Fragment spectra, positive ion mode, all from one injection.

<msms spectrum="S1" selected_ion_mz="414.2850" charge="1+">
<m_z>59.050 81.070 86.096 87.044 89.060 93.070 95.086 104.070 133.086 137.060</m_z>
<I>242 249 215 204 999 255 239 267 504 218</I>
<ann>"C3H7O+" "C6H9+" "" "C4H7O2+" "" "C7H9+" "C7H11+" "" "" "C8H9O2+"</ann>
</msms>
Ion formula C22H40NO6+; adduct and structure open. This scan alone may not settle the call. Observed at 170 s.

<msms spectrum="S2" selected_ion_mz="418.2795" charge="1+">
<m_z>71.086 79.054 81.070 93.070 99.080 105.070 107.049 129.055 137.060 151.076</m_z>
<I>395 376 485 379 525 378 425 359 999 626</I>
<ann>"C5H11+" "C6H7+" "C6H9+" "C7H9+" "C6H11O+" "C8H9+" "C7H7O+" "C6H9O3+" "C8H9O2+" "C9H11O2+"</ann>
</msms>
Best ion formula, uncertain: C21H40NO7+. Observed at 170 s.

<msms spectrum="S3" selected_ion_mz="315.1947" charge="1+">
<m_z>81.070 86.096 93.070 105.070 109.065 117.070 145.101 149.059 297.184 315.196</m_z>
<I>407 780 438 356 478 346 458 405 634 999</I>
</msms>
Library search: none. Formula: undetermined. Mass differences fit H2O to 297.184. By mass alone: 145.101 C11H13+, 117.070 C9H9+, 109.065 C7H9O+, 105.070 C8H9+, 93.070 C7H9+, 86.096 C5H12N+, 81.070 C6H9+. Observed at 170 s.

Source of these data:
Source given for the study: environmental samples
MS platform: Q Exactive
Preparation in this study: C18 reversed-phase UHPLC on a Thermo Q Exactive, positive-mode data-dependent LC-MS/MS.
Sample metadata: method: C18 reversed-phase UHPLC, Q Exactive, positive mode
Data set: EMP 500 Metabolomics
